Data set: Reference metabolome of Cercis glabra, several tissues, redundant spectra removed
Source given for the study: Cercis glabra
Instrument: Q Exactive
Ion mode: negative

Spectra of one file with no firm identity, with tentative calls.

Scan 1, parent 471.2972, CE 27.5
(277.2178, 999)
Formula candidates: C26H39N4O4- (67% of fragment height). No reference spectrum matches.

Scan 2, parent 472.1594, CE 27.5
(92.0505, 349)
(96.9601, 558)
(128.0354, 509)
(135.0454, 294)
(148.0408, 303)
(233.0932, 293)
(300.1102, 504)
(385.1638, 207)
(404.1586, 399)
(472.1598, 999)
Ion formula C20H22N7O7-; adduct and structure open. Class: Carboxylic acids and derivatives. Estimated probability 0.99.
Peak formulas, by exact mass: m/z 92.0505 C6H6N- | m/z 128.0354 C5H6NO3- | m/z 135.0454 C8H7O2- | m/z 148.0408 C8H6NO2- | m/z 233.0932 C12H13N2O3- | m/z 385.1638 C18H21N6O4- (C2HNO3 lost) | m/z 404.1586 C18H22N5O6- (C2N2O lost) | m/z 472.1598 C20H22N7O7- precursor

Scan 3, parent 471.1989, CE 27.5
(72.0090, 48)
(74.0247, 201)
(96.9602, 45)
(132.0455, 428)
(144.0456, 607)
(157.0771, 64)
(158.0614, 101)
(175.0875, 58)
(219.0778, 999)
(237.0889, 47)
Formula candidates: C21H31N2O10- (95% of fragment height); C22H35N2O5S2- (100% of fragment height). Top candidate: [M-H]- of C21H32N2O10. Under C21H31N2O10-: fragment formulas: 237.0889 C11H13N2O4-, 219.0778 C11H11N2O3-, 175.0875 C10H11N2O-, 158.0614 C10H8NO-, 157.0771 C10H9N2-, 144.0456 C9H6NO-, 132.0455 C8H6NO-, 74.0247 C2H4NO2-, 72.0090 C2H2NO2-. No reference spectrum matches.

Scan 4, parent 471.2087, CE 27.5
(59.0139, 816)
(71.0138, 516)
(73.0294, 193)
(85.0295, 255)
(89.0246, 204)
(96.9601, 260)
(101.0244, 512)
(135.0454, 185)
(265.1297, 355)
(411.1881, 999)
C19H35O13-; most likely C17H32O11 as [M+CH3COO]-. No structure assigned. Estimated probability 0.85.
Peak formulas, by exact mass: m/z 59.0139 C2H3O2- | m/z 71.0138 C3H3O2- | m/z 73.0294 C3H5O2- | m/z 85.0295 C4H5O2- | m/z 89.0246 C3H5O3- | m/z 101.0244 C4H5O3- | m/z 135.0454 C8H7O2- | m/z 265.1297 C11H21O7- | m/z 411.1881 C17H31O11- (C2H4O2 lost)

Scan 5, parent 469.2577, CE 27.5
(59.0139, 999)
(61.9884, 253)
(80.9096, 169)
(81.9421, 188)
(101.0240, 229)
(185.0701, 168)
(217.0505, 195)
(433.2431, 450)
Low-mass fragments fit 101.0240 C4H5O3-, 59.0139 C2H3O2-. Formula: undetermined. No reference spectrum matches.

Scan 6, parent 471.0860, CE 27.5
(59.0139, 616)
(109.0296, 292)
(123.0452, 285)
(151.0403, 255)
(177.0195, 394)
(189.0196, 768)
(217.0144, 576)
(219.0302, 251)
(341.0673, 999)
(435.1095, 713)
Losses from the precursor: HCl to 435.1095. Low-mass fragments fit 123.0452 C7H7O2-, 109.0296 C6H5O2-, 59.0139 C2H3O2-. Formula: undetermined. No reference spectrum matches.

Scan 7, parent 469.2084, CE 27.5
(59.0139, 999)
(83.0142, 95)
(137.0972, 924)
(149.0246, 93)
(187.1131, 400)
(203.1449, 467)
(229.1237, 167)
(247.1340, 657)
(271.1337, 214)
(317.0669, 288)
C23H33O10-; most likely C21H30O8 as [M+CH3COO]-. No structure assigned. Estimated probability 0.76.
Candidates for C21H30O8 [M+CH3COO]-, with the chance of each: 0.12 CC(C=CC1C(C)=CC(=O)CC1(C)C)=CC(=O)OC1OC(CO)C(O)C(O)C1O (in silico) | 0.88 other
Peak formulas, by exact mass: m/z 59.0139 C2H3O2- | m/z 83.0142 C4H3O2- | m/z 137.0972 C9H13O- | m/z 149.0246 C8H5O3- | m/z 187.1131 C13H15O- | m/z 203.1449 C14H19O- | m/z 229.1237 C15H17O2- | m/z 247.1340 C15H19O3- | m/z 271.1337 C17H19O3-

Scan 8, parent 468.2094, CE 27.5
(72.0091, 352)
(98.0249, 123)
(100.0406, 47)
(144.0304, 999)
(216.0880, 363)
Low-mass fragments fit 144.0304 C5H6NO4-, 98.0249 C4H4NO2-, 72.0091 C2H2NO2-. Formula candidates: C20H38NO7S2- (100% of fragment height). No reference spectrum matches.
